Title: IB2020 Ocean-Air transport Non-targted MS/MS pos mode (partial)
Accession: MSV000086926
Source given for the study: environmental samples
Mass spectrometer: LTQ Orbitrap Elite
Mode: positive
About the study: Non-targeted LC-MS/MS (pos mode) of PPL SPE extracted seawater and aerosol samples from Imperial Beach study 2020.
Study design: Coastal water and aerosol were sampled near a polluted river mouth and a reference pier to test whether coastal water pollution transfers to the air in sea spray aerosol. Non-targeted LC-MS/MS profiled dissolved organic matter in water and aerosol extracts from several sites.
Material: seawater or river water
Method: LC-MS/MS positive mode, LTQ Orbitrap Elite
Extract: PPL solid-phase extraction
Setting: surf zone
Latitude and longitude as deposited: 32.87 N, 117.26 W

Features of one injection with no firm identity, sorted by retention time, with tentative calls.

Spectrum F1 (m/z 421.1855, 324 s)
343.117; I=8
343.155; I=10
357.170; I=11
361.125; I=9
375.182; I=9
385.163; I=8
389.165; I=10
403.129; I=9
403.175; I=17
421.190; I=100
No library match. No formula scored well. Precursor loses 2 H2O to 385.163.

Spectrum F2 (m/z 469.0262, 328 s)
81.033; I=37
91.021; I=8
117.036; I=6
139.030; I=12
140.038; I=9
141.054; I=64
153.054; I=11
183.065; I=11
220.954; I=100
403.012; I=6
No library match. No formula scored well. Small ions: 153.054 C8H9O3+, 141.054 C7H9O3+, 81.033 C5H5O+.

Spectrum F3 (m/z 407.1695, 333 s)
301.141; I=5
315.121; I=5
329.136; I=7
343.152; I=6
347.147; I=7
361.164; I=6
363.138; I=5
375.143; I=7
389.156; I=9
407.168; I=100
Ion C21H27O8+, likely [M+H]+ of C21H26O8; structure open.

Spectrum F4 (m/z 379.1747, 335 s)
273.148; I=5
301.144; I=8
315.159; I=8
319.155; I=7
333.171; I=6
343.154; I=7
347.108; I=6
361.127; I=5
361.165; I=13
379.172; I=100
Ion formula C20H27O7+; adduct and structure open. A better scan would help confirm this.

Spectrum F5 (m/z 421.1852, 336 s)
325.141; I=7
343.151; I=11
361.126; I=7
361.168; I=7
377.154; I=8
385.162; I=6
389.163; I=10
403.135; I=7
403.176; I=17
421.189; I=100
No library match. No formula scored well. Precursor loses 2 H2O to 385.162.

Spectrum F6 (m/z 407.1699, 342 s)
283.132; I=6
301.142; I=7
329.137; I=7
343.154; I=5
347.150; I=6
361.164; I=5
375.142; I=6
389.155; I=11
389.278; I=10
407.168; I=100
Ion C21H27O8+, likely [M+H]+ of C21H26O8; structure open.
Peaks:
- m/z 283.132 C18H19O3+
- m/z 301.142 C18H21O4+
- m/z 329.137 C19H21O5+
- m/z 375.142 C20H23O7+
- m/z 407.168 C21H27O8+ precursor

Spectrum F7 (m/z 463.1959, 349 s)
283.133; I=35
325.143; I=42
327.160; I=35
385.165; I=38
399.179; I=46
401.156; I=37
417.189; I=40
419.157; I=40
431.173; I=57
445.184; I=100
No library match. No formula scored well. Precursor loses H2O to 445.184, CH2O2 to 417.189, CH2O2 + H2O to 399.179.

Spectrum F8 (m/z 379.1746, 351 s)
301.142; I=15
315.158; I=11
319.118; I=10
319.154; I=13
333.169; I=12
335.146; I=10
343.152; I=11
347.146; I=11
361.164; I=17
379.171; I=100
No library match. No formula scored well. Precursor loses H2O to 361.164, 2 H2O to 343.152, CH2O2 to 333.169, CH2O2 + H2O to 315.158.

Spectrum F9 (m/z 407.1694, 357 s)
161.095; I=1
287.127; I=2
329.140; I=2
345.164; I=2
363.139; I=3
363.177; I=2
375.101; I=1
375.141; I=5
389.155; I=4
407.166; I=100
Ion formula C21H27O8+; adduct and structure open. A better scan would help confirm this.

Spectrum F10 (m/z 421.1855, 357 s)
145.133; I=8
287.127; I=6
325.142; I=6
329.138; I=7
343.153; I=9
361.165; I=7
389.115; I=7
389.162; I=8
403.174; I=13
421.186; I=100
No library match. No formula scored well. Precursor loses H2O to 403.174. Small ions: 145.133 C7H17N2O+.

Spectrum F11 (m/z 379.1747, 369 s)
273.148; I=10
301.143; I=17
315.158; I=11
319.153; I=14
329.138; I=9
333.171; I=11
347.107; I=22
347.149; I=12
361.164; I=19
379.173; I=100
Ion C20H27O7+, likely [M+H]+ of C20H26O7; structure open.
Peaks:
- m/z 273.148 C17H21O3+
- m/z 301.143 C18H21O4+
- m/z 315.158 C19H23O4+
- m/z 319.153 C18H23O5+
- m/z 329.138 C19H21O5+
- m/z 361.164 C20H25O6+
- m/z 379.173 C20H27O7+ precursor

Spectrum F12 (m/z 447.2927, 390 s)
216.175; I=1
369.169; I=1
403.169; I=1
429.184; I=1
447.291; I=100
Tentative composition C21H44NaO8+. Another ion of the same compound would help confirm this.

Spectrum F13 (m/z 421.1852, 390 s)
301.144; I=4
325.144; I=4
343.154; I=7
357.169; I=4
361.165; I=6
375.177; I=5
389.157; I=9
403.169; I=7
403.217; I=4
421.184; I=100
Ion C22H29O8+, likely [M+H]+ of C22H28O8; structure open.

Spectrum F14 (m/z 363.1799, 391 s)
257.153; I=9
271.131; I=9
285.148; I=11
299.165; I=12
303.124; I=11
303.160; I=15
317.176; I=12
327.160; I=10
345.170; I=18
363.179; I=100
Ion formula C20H27O6+; adduct and structure open. A better scan would help confirm this.

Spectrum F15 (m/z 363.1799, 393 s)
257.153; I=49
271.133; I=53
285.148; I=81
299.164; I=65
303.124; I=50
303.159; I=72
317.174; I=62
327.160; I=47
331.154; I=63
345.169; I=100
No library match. No formula scored well. Precursor loses CH2O2 to 317.174.

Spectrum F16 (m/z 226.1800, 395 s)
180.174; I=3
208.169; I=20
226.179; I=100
Ion C13H24NO2+, likely [M+H]+ of C13H23NO2; structure open.
Peaks:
- m/z 180.174 C12H22N+
- m/z 208.169 C13H22NO+
- m/z 226.179 C13H24NO2+ precursor

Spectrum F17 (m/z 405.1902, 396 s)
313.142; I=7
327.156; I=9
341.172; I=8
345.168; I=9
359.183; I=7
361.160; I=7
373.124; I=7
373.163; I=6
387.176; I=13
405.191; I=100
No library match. No formula scored well. Precursor loses CH4O to 373.163, CH2O2 to 359.183, C2H4O2 to 345.168, CH2O2 + H2O to 341.172.

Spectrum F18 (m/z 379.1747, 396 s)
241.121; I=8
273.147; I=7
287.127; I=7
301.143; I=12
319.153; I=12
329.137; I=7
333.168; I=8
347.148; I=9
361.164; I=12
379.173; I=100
Ion C20H27O7+, likely [M+H]+ of C20H26O7; structure open.
Peaks:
- m/z 241.121 C16H17O2+
- m/z 273.147 C17H21O3+
- m/z 287.127 C17H19O4+
- m/z 301.143 C18H21O4+
- m/z 319.153 C18H23O5+
- m/z 329.137 C19H21O5+
- m/z 333.168 C19H25O5+
- m/z 347.148 C19H23O6+
- m/z 361.164 C20H25O6+
- m/z 379.173 C20H27O7+ precursor

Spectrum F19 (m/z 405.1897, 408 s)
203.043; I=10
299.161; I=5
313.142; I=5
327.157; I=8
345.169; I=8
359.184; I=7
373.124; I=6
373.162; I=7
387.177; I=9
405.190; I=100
Ion C22H29O7+, likely [M+H]+ of C22H28O7; structure open. Likely class: Prenol lipids.
Peaks:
- m/z 313.142 C19H21O4+
- m/z 327.157 C20H23O4+
- m/z 345.169 C20H25O5+
- m/z 359.184 C21H27O5+
- m/z 373.162 C21H25O6+
- m/z 405.190 C22H29O7+ precursor

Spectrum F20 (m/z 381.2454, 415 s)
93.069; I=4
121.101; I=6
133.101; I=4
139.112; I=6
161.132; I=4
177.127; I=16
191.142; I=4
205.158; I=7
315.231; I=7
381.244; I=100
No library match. Formula candidates: C22H37O3S+ (score 0.55, explains 88%). If C22H37O3S+: fragment formulas: 315.231 C21H31O2+, 205.158 C14H21O+, 191.142 C13H19O+, 177.127 C12H17O+, 161.132 C12H17+, 139.112 C9H15O+, 133.101 C10H13+, 121.101 C9H13+, 93.069 C7H9+.

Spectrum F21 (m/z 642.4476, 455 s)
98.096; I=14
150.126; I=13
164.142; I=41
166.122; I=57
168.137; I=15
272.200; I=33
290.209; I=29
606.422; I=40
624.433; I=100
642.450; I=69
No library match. Formula candidates: C37H60N3O6+ (score 0.85, explains 77%). If C37H60N3O6+: main product ions: 624.433 C37H58N3O5+, 606.422 C37H56N3O4+, 290.209 C18H28NO2+, 272.200 C18H26NO+, 168.137 C10H18NO+, 166.122 C10H16NO+, 164.142 C11H18N+, 150.126 C10H16N+, 98.096 C6H12N+. Precursor loses H2O to 624.433.

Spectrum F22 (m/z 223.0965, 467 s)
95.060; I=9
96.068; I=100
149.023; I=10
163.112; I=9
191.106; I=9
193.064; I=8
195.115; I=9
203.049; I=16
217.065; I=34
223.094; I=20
Ion formula C12H15O4+; adduct and structure open. A better scan would help confirm this.

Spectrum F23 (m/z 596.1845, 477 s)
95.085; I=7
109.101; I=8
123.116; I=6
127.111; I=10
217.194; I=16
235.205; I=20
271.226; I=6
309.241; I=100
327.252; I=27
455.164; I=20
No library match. Formula candidates: C22H35N3O14P+ (score 0.08, explains 97%). Precursor loses C2H8NO4P to 455.164. Small ions: 127.111 C8H15O+, 123.116 C9H15+, 109.101 C8H13+, 95.085 C7H11+.

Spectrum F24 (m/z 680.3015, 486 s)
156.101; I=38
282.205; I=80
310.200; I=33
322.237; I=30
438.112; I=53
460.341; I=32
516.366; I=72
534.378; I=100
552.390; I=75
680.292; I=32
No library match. No formula scored well. Small ions: 156.101 C8H14NO2+.

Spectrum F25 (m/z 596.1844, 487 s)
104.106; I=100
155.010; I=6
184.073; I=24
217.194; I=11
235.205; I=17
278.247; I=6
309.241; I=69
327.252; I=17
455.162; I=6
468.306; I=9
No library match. No formula scored well. Small ions: 104.106 C5H14NO+.

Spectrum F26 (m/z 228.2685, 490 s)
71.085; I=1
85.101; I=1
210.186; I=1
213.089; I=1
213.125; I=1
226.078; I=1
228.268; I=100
Ion formula C15H34N+; adduct and structure open.

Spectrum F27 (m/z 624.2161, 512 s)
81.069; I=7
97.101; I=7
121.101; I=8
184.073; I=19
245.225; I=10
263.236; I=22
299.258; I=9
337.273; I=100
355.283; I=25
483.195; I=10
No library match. No formula scored well. Precursor loses C2H8NO4P to 483.195. Small ions: 121.101 C9H13+, 97.101 C7H13+, 81.069 C6H9+.

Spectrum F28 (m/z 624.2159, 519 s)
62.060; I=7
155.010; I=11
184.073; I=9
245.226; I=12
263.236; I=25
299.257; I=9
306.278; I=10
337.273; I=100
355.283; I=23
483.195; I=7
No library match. No formula scored well. Small ions: 62.060 C2H8NO+.

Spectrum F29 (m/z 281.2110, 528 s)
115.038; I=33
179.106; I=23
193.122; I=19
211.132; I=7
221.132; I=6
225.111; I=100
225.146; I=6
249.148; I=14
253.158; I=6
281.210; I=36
Ion formula C17H29O3+; adduct and structure open.

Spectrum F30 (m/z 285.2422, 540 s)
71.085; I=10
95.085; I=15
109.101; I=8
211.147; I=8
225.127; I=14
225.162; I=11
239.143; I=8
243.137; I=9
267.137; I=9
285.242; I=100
Ion formula C17H33O3+; adduct and structure open. A better scan would help confirm this.

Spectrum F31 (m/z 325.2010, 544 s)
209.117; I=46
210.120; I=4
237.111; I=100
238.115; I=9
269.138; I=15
Ion C18H29O5+, likely [M+H]+ of C18H28O5; structure open.
Peaks:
- m/z 209.117 C12H17O3+
- m/z 237.111 C13H17O4+
- m/z 269.138 C14H21O5+

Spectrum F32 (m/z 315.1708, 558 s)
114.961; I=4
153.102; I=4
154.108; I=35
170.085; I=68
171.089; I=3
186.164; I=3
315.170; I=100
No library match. No formula scored well. Small ions: 154.108 C6H12N5+, 153.102 C8H13N2O+.

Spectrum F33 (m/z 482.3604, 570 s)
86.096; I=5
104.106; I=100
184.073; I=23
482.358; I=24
Probably LPC O-16:0, C24H52NO6P, as [M+H]+.
Peaks:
- m/z 86.096 C5H12N+
- m/z 104.106 C5H14NO+
- m/z 184.073 C5H15NO4P+
- m/z 482.358 C24H53NO6P+ precursor

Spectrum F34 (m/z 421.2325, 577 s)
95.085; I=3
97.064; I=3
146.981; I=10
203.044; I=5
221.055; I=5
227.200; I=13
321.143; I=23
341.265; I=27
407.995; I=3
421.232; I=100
Likely Tri(butoxyethyl)phosphate, CCCCOCCOP(=O)(OCCOCCCC)OCCOCCCC or a close isomer (C18H39O7P, [M+Na]+).
Structure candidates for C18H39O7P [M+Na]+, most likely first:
- Tri(butoxyethyl)phosphate, CCCCOCCOP(=O)(OCCOCCCC)OCCOCCCC (31%)
- tris(6-hydroxyhexyl) phosphate, O=P(OCCCCCCO)(OCCCCCCO)OCCCCCCO (14%)
- tris[2-(2-methylpropoxy)ethyl] phosphate, CC(C)COCCOP(=O)(OCCOCC(C)C)OCCOCC(C)C (5%)
- something else (50%)
Peaks:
- m/z 95.085 C7H11+
- m/z 97.064 C6H9O+
- m/z 146.981 C2H5NaO4P+
- m/z 203.044 C6H13NaO4P+
- m/z 221.055 C6H15NaO5P+
- m/z 227.200 C14H27O2+
- m/z 321.143 C12H27NaO6P+
- m/z 341.265 C18H38NaO4+
- m/z 421.232 C18H39NaO7P+ precursor
